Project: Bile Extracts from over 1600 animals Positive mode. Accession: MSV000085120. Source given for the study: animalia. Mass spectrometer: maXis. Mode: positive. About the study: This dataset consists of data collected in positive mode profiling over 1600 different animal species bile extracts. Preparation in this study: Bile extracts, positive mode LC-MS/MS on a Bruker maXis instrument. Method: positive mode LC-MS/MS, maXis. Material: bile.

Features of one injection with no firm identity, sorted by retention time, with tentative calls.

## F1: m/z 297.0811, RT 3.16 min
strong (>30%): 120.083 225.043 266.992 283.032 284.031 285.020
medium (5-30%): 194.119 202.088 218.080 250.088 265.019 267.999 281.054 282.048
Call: Tentative composition C14H14N2NaO4+. This ion alone may not settle the call. Some main peaks are unassigned, so the spectrum may be mixed.

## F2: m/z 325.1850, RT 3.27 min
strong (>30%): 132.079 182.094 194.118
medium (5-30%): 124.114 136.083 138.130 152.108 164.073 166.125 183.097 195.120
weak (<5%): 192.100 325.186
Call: Candidate ion formulas, none certain: C15H25N4O4+, score 0.15. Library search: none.

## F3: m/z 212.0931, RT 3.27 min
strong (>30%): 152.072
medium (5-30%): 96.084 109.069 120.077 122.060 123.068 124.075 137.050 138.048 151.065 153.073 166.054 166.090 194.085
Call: Neutral losses: CH2O2 to 166.090, C2H4O2 to 152.072. No formula scored well. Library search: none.

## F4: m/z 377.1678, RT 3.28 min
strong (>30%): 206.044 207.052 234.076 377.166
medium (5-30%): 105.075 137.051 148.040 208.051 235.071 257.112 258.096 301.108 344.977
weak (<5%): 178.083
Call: C19H23FN3O4+; most likely C19H22FN3O4 as [M+H]+. No structure assigned. What was isolated is the M+1 isotope of that ion. Confidence 0.72.

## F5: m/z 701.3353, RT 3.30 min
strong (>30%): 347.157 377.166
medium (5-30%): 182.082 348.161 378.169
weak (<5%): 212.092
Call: Candidate ion formulas, none certain: C41H47F2N2O6+, score 0.84. The first would be C41H46F2N2O6 as [M+H]+. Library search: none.

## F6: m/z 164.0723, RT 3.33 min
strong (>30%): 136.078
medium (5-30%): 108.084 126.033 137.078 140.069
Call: Neutral losses: CO to 136.078. Candidate ion formulas, none certain: C6H14NO2S+, score 0.17. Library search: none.

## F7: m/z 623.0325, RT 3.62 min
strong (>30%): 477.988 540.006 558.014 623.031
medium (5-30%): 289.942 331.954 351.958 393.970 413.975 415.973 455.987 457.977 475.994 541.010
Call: Candidate ion formulas, none certain: C22H23O17S2+, score 0.09. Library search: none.

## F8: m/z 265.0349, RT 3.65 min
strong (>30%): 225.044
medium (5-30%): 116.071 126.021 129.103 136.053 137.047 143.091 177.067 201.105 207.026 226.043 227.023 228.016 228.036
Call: Small ions: 116.071 C5H10NO2+. No formula scored well. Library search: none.
